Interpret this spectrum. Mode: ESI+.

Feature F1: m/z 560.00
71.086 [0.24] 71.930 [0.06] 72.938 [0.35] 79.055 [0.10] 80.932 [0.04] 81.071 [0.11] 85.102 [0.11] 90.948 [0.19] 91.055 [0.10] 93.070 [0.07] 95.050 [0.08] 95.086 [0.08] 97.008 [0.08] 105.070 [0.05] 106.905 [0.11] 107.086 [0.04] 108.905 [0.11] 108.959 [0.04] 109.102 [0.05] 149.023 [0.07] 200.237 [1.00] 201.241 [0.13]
Reads as inorganic or metal-containing ion. This scan alone may not settle the call. RT = 25.0 min

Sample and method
Acquired on: Q Exactive
This injection: material: sewage sludge
Data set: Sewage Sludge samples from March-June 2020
